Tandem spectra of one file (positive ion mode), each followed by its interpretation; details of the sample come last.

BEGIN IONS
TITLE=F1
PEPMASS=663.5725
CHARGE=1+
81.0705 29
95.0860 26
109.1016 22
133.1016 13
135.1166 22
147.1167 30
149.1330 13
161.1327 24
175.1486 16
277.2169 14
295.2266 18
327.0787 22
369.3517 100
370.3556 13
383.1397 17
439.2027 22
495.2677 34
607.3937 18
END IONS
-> Likely formula C45H74O3 ([M+H]+, ion C45H75O3+). Class: Steroids and steroid derivatives. Eluted at 13.9 min.
Fragment ions: 369.3517 C27H45+; 295.2266 C18H31O3+; 277.2169 C18H29O2+; 175.1486 C13H19+; 161.1327 C12H17+; 149.1330 C11H17+; 147.1167 C11H15+; 135.1166 C10H15+; 133.1016 C10H13+; 109.1016 C8H13+; 95.0860 C7H11+; 81.0705 C6H9+

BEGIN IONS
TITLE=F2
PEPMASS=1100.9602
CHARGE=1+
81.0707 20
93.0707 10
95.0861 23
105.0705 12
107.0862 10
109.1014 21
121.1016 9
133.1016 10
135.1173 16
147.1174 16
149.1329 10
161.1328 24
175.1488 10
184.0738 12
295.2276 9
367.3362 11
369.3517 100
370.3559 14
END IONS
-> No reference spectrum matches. Formula: undetermined. Small ions: 161.1328 C12H17+, 149.1329 C11H17+, 147.1174 C11H15+, 135.1173 C10H15+, 133.1016 C10H13+, 121.1016 C9H13+, 109.1014 C8H13+, 107.0862 C8H11+, 105.0705 C8H9+, 95.0861 C7H11+, 93.0707 C7H9+, 81.0707 C6H9+. Eluted at 13.9 min.

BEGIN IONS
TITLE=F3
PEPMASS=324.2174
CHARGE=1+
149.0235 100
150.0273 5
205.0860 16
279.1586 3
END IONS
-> [M+NH4]+ of C18H26O4; a weak lead is 2-O-(3-methylbutyl) 1-O-pentyl benzene-1,2-dicarboxylate, CCCCCOC(=O)c1ccccc1C(=O)OCCC(C)C or something close to it. Eluted at 14.0 min.
Fragment ions: 149.0235 C8H5O3+ loss of C10H25NO

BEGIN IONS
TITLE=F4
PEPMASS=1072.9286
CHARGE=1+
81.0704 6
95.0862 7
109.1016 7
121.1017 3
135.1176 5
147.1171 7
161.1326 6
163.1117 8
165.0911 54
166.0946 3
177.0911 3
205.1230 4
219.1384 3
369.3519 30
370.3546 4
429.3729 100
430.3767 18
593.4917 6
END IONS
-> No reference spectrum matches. Formula: undetermined. Small ions: 161.1326 C12H17+, 147.1171 C11H15+, 109.1016 C8H13+, 95.0862 C7H11+, 81.0704 C6H9+. Eluted at 14.0 min.

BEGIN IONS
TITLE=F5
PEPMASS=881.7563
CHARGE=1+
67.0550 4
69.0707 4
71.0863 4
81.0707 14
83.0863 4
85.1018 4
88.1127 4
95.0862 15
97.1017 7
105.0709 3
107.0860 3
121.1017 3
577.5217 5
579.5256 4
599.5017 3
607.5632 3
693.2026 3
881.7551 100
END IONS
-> Likely formula C55H102O6 ([M+Na]+, ion C55H102NaO6+). A better scan would help confirm this. Eluted at 14.0 min.
Fragment ions: 881.7551 C55H102NaO6+ precursor; 607.5632 C37H76NaO4+; 599.5017 C37H68NaO4+; 121.1017 C9H13+; 107.0860 C8H11+; 105.0709 C8H9+; 97.1017 C7H13+; 95.0862 C7H11+; 85.1018 C6H13+; 83.0863 C6H11+; 81.0707 C6H9+; 71.0863 C5H11+; 69.0707 C5H9+; 67.0550 C5H7+

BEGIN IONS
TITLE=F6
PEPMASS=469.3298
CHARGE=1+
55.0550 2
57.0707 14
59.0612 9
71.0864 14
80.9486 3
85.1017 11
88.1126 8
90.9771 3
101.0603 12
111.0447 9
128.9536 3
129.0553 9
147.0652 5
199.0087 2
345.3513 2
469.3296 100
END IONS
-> Tentative composition C28H46NaO4+. This ion alone may not settle the call. Eluted at 14.0 min.
Fragment ions: 469.3296 C28H46NaO4+ precursor; 147.0652 C6H11O4+; 129.0553 C6H9O3+; 111.0447 C6H7O2+; 101.0603 C5H9O2+; 85.1017 C6H13+; 71.0864 C5H11+; 57.0707 C4H9+; 55.0550 C4H7+

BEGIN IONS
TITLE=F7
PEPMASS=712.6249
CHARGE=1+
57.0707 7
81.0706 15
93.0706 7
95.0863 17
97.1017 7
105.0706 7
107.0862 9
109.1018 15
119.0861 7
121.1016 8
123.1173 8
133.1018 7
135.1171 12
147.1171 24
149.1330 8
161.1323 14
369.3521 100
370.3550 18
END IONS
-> [M+NH4]+ of C46H78O4; a weak lead is CCCCCCCCC=CCCCCCCCC(=O)OC(=O)OC1CCC2(C)C(=CCC3C2CCC2(C)C(C(C)CCCC(C)C)CCC32)C1 or something close to it. Eluted at 14.1 min.
Fragment ions: 369.3521 C27H45+; 161.1323 C12H17+; 149.1330 C11H17+; 147.1171 C11H15+; 135.1171 C10H15+; 133.1018 C10H13+; 123.1173 C9H15+; 121.1016 C9H13+; 119.0861 C9H11+; 109.1018 C8H13+; 107.0862 C8H11+; 105.0706 C8H9+; 97.1017 C7H13+; 95.0863 C7H11+; 93.0706 C7H9+; 81.0706 C6H9+; 57.0707 C4H9+

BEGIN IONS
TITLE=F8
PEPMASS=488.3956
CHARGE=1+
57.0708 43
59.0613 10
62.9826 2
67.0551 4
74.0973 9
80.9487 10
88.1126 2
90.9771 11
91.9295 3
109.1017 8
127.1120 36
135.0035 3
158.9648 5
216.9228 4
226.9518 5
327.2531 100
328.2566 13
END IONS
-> Tentative composition C27H54NO6+. Eluted at 14.1 min.
Fragment ions: 327.2531 C19H35O4+ loss of C8H19NO2; 127.1120 C8H15O+; 109.1017 C8H13+; 67.0551 C5H7+; 57.0708 C4H9+

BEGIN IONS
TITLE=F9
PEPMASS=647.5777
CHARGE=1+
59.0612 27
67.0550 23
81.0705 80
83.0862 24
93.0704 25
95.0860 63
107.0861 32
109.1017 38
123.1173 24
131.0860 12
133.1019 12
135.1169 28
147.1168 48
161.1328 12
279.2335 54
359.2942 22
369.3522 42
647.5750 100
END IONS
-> A weak lead: CE 18:3, C45H74O2, [M+H]+. Eluted at 14.1 min.
Fragment ions: 647.5750 C45H75O2+ precursor; 369.3522 C27H45+; 359.2942 C24H39O2+; 279.2335 C18H31O2+; 161.1328 C12H17+; 147.1168 C11H15+; 135.1169 C10H15+; 133.1019 C10H13+; 131.0860 C10H11+; 123.1173 C9H15+; 109.1017 C8H13+; 107.0861 C8H11+; 95.0860 C7H11+; 93.0704 C7H9+; 83.0862 C6H11+; 81.0705 C6H9+; 67.0550 C5H7+

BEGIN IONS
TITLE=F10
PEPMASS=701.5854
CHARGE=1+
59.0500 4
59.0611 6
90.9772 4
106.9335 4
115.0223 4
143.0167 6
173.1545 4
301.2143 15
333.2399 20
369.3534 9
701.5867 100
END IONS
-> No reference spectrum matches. Formula: undetermined. Small ions: 59.0611 C2H7N2+, 59.0500 C3H7O+. Eluted at 14.1 min.

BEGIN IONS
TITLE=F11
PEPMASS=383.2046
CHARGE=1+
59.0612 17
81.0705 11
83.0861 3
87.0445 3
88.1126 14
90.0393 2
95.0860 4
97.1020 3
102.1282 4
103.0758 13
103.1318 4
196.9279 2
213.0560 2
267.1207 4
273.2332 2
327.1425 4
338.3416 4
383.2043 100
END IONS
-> Tentative composition C18H32NaO7+. Eluted at 14.1 min.

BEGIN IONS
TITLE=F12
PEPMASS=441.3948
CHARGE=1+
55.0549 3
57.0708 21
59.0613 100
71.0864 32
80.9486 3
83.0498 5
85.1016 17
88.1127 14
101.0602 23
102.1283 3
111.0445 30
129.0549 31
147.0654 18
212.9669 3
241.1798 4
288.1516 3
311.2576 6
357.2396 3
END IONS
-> Likely formula C27H52O4 ([M+H]+, ion C27H53O4+). Eluted at 14.2 min.
Fragment ions: 311.2576 C19H35O3+ loss of C8H18O; 147.0654 C6H11O4+; 129.0549 C6H9O3+; 111.0445 C6H7O2+; 101.0602 C5H9O2+; 85.1016 C6H13+; 83.0498 C5H7O+; 71.0864 C5H11+; 57.0708 C4H9+
Candidates for C27H52O4 [M+H]+, with the chance of each: CCCCCCCCCCCCCOC(=O)CCCCC(=O)OCCCCCCCC (in silico) 0.14; something else 0.86

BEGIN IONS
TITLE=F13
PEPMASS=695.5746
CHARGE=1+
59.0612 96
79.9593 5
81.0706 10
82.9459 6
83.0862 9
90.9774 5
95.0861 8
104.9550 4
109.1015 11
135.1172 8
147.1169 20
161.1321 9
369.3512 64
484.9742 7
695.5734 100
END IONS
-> Tentative composition C47H76NaO2+. Eluted at 14.3 min.
Fragment ions: 695.5734 C47H76NaO2+ precursor; 161.1321 C12H17+; 147.1169 C11H15+; 135.1172 C10H15+; 109.1015 C8H13+; 95.0861 C7H11+; 83.0862 C6H11+; 81.0706 C6H9+

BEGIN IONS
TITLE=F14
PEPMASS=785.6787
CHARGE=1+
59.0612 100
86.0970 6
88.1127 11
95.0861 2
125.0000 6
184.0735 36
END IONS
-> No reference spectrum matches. Formula: undetermined. Small ions: 88.1127 C5H14N+, 86.0970 C5H12N+, 59.0612 C2H7N2+. Eluted at 14.3 min.

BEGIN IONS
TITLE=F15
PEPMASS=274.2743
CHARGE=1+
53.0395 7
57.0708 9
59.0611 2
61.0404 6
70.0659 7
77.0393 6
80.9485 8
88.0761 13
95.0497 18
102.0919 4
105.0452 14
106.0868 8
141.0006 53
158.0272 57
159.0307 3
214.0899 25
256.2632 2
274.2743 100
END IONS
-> Ion formula C16H36NO2+; adduct and structure open. Some main peaks are unassigned, so the spectrum may be mixed. Eluted at 14.4 min.

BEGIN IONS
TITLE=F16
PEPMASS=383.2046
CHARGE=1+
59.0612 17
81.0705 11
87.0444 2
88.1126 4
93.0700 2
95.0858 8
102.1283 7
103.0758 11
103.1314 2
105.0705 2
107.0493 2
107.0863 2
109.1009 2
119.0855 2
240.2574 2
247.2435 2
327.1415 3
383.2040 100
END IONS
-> Tentative composition C18H32NaO7+. Eluted at 14.5 min.
Fragment ions: 383.2040 C18H32NaO7+ precursor; 327.1415 C14H24NaO7+ loss of C4H8; 119.0855 C9H11+; 109.1009 C8H13+; 107.0863 C8H11+; 107.0493 C7H7O+; 105.0705 C8H9+; 103.0758 C5H11O2+; 95.0858 C7H11+; 93.0700 C7H9+; 87.0444 C4H7O2+; 81.0705 C6H9+

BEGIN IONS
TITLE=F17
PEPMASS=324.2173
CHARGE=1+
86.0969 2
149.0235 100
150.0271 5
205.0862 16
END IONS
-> [M+NH4]+ of C18H26O4; a weak lead is 2-O-(3-methylbutyl) 1-O-pentyl benzene-1,2-dicarboxylate, CCCCCOC(=O)c1ccccc1C(=O)OCCC(C)C or something close to it. Eluted at 14.5 min.
Fragment ions: 149.0235 C8H5O3+ loss of C10H25NO

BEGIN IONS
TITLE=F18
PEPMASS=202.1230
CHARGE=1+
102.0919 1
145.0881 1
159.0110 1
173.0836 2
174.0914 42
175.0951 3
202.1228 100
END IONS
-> [M+H]+ of C13H15NO; best candidate, uncertain: 6-ethoxy-2,4-dimethylquinoline, CCOc1ccc2nc(C)cc(C)c2c1. Eluted at 14.6 min.
Fragment ions: 202.1228 C13H16NO+ precursor; 174.0914 C11H12NO+ loss of C2H4
Candidates for C13H15NO [M+H]+, with the chance of each: 6-ethoxy-2,4-dimethylquinoline, CCOc1ccc2nc(C)cc(C)c2c1 0.66; something else 0.34

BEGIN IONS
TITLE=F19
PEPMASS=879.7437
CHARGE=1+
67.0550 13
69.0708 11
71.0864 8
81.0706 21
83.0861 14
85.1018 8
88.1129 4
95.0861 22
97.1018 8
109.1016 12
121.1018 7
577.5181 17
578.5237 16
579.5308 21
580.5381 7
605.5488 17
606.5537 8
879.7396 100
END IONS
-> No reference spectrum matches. Formula: undetermined. Small ions: 121.1018 C9H13+, 109.1016 C8H13+, 97.1018 C7H13+, 95.0861 C7H11+, 88.1129 C5H14N+, 85.1018 C6H13+, 83.0861 C6H11+, 81.0706 C6H9+, 71.0864 C5H11+, 69.0708 C5H9+, 67.0550 C5H7+. Eluted at 14.6 min.

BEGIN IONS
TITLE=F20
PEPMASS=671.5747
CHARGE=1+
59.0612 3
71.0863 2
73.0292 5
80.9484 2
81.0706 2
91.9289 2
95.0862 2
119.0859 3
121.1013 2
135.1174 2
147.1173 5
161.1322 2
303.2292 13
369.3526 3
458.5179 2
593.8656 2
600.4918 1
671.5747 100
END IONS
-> A weak lead: CE 18:2, C45H76O2, [M+Na]+. Eluted at 14.6 min.
Fragment ions: 671.5747 C45H76NaO2+ precursor; 600.4918 C40H65NaO2+•; 303.2292 C18H32NaO2+; 161.1322 C12H17+; 147.1173 C11H15+; 135.1174 C10H15+; 121.1013 C9H13+; 119.0859 C9H11+; 95.0862 C7H11+; 81.0706 C6H9+; 73.0292 C3H5O2+; 71.0863 C5H11+

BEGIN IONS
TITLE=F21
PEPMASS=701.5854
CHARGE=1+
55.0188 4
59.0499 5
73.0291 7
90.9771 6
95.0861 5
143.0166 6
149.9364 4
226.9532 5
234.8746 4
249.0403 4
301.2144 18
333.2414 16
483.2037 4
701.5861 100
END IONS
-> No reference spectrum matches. Formula: undetermined. Small ions: 95.0861 C7H11+, 73.0291 C3H5O2+, 59.0499 C3H7O+, 55.0188 C3H3O+. Eluted at 14.7 min.

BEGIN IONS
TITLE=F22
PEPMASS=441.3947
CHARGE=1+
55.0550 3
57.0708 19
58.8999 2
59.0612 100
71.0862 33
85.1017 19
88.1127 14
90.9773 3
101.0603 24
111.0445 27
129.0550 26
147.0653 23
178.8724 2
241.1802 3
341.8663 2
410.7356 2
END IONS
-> Likely formula C27H52O4 ([M+H]+, ion C27H53O4+). Class: Fatty Acyls. Eluted at 14.7 min.
Fragment ions: 147.0653 C6H11O4+; 129.0550 C6H9O3+; 111.0445 C6H7O2+; 101.0603 C5H9O2+; 85.1017 C6H13+; 71.0862 C5H11+; 57.0708 C4H9+
Candidates for C27H52O4 [M+H]+, with the chance of each: CCCCCCCCCCCCCOC(=O)CCCCC(=O)OCCCCCCCC (in silico) 0.14; something else 0.86

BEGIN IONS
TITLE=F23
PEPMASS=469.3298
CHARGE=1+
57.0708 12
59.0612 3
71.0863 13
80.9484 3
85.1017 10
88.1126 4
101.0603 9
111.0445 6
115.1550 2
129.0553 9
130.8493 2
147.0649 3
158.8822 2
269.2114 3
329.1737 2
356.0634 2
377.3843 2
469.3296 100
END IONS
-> Tentative composition C28H46NaO4+. This ion alone may not settle the call. Eluted at 14.7 min.
Fragment ions: 469.3296 C28H46NaO4+ precursor; 329.1737 C18H26NaO4+ loss of C10H20; 147.0649 C6H11O4+; 129.0553 C6H9O3+; 111.0445 C6H7O2+; 101.0603 C5H9O2+; 85.1017 C6H13+; 71.0863 C5H11+; 57.0708 C4H9+

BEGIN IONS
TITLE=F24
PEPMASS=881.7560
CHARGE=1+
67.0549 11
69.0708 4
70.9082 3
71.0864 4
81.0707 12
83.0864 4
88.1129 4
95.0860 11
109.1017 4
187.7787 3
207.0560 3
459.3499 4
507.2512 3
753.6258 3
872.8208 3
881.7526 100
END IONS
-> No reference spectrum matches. Formula: undetermined. Small ions: 109.1017 C8H13+, 95.0860 C7H11+, 88.1129 C5H14N+, 83.0864 C6H11+, 81.0707 C6H9+, 71.0864 C5H11+, 69.0708 C5H9+, 67.0549 C5H7+. Eluted at 14.8 min.

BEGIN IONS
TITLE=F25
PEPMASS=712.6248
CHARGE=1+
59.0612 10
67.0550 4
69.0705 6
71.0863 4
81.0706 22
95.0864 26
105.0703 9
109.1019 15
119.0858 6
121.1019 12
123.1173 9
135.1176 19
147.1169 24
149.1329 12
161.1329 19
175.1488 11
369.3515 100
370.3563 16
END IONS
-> [M+NH4]+ of C46H78O4; a weak lead is CCCCCCCCC=CCCCCCCCC(=O)OC(=O)OC1CCC2(C)C(=CCC3C2CCC2(C)C(C(C)CCCC(C)C)CCC32)C1 or something close to it. Eluted at 14.8 min.
Fragment ions: 369.3515 C27H45+; 175.1488 C13H19+; 161.1329 C12H17+; 149.1329 C11H17+; 147.1169 C11H15+; 135.1176 C10H15+; 123.1173 C9H15+; 121.1019 C9H13+; 119.0858 C9H11+; 109.1019 C8H13+; 105.0703 C8H9+; 95.0864 C7H11+; 81.0706 C6H9+; 71.0863 C5H11+; 69.0705 C5H9+; 67.0550 C5H7+

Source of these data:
Organism: Homo sapiens
Preparation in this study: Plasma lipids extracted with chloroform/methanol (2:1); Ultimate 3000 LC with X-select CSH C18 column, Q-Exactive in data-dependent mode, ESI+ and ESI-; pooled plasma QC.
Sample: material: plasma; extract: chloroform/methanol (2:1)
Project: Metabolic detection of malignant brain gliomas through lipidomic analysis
Keywords: Malignant brain gliomas, Lipidomics
